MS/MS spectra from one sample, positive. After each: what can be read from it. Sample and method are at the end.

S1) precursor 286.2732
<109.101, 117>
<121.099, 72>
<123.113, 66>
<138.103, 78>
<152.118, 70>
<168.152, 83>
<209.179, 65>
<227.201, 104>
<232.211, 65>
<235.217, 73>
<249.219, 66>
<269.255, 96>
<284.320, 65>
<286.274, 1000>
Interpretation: Ion formula probably C17H36NO2+. tR 386 s.

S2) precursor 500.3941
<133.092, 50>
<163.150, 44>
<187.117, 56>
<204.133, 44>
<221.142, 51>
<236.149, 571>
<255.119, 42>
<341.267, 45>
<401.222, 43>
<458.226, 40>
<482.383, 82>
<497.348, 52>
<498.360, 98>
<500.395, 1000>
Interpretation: Likely formula C28H53NO6 ([M+H]+, ion C28H54NO6+). Confidence 0.80. tR 385 s.
Assigned peaks: 236.149 C10H22NO5+; 341.267 C20H37O4+; 482.383 C28H52NO5+ (loss of H2O); 500.395 C28H54NO6+ precursor

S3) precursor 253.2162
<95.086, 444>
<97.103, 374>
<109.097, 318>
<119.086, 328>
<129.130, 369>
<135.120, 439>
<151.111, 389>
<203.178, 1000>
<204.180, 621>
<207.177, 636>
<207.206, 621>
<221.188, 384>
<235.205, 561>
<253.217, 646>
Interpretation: A weak lead: FA 15:2 methyl ester, C16H28O2, [M+H]+. Much of the strong signal is not assigned to this ion. tR 378 s.

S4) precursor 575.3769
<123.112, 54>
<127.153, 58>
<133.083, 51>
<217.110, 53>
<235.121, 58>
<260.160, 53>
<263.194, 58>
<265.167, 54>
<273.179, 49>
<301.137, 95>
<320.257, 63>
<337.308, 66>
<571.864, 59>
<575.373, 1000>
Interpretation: Ion formula C28H56NaO10+; adduct and structure open. Another ion of the same compound would help confirm this. tR 381 s.

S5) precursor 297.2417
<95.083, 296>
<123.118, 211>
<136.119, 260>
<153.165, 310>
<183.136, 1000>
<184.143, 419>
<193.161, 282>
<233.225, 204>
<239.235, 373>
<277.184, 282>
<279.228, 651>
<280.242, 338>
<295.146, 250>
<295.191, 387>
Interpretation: Mass differences fit CH2O2 + H2O to 233.225. tR 385 s.

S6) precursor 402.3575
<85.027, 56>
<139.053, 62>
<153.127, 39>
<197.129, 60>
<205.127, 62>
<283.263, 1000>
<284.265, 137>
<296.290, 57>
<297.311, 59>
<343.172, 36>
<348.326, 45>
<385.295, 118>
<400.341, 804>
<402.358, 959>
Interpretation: Ion formula C23H48NO4+; adduct and structure open. This scan alone may not settle the call. tR 376 s.

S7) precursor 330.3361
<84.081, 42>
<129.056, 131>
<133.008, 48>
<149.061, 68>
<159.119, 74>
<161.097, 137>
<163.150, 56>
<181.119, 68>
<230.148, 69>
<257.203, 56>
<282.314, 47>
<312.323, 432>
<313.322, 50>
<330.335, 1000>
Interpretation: Ion formula C20H44NO2+; adduct and structure open. tR 381 s.

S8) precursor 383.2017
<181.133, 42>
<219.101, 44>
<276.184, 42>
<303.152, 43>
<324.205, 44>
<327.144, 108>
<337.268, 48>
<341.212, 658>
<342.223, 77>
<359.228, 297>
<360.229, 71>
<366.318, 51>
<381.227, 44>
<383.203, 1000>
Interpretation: Ion formula C18H32NaO7+; adduct and structure open. This scan alone may not settle the call. tR 382 s.

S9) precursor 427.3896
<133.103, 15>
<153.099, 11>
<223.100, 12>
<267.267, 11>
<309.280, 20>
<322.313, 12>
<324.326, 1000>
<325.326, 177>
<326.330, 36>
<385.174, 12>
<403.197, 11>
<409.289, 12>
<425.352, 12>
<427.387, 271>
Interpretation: [M+H]+ of C25H50N2O3; a weak lead is carboxymethyl-dimethyl-[3-(octadecanoylamino)propyl]azanium, CCCCCCCCCCCCCCCCCC(=O)NCCC[N+](C)(C)CC(=O)[O-] or something close to it. Confidence 0.68. tR 383 s.
Assigned peaks: 324.326 C21H42NO+; 427.387 C25H51N2O3+ precursor
Ranked candidates for C25H50N2O3 [M+H]+: 68% carboxymethyl-dimethyl-[3-(octadecanoylamino)propyl]azanium, CCCCCCCCCCCCCCCCCC(=O)NCCC[N+](C)(C)CC(=O)[O-]; 6% CC(C)CCCCCCCCCCCCCCC(=O)NCCC[N+](C)(C)CC(=O)[O-]; 26% other

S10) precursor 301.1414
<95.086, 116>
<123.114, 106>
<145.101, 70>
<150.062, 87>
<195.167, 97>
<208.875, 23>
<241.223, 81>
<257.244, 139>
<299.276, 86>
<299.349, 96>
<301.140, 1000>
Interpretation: Ion formula probably C16H22NaO4+. This scan alone may not settle the call. tR 380 s.

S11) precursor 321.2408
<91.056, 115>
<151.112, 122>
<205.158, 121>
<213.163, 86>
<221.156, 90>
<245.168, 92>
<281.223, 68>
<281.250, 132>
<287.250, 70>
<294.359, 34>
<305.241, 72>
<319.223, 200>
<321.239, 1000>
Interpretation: Ion formula C20H33O3+; adduct and structure open. This scan alone may not settle the call. tR 376 s.

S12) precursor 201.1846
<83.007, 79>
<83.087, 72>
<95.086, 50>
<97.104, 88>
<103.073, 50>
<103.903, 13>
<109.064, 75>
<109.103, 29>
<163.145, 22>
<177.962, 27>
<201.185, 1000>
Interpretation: Ion formula probably C12H25O2+. tR 379 s.

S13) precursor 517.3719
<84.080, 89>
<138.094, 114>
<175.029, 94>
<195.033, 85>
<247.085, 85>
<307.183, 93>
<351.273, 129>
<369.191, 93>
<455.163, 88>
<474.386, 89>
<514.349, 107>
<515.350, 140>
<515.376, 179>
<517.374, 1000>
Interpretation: Fragments with one fitting formula: 84.080 C5H10N+. tR 381 s.

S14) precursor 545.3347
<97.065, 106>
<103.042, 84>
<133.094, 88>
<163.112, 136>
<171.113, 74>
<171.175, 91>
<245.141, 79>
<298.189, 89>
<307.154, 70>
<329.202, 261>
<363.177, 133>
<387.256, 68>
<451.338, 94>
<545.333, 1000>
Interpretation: Ion formula C25H53O10S+; adduct and structure open. This scan alone may not settle the call. tR 381 s.

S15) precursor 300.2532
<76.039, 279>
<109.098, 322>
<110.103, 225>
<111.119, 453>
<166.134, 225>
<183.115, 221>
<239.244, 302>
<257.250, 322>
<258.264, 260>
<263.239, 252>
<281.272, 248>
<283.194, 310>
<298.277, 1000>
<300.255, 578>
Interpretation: Likely formula C17H33NO3 ([M+H]+, ion C17H34NO3+). Much of the strong signal is not assigned to this ion. tR 383 s.

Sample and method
Sample origin: Homo sapiens
Instrument: maXis
Preparation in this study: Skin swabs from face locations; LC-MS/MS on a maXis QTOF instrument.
Sample: time: day 14, 0 hours after use; material: facial skin swab; treatment: Colgate facial cleanser
Dataset: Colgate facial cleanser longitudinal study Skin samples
Keywords: Facial cleanser, skin, temporal
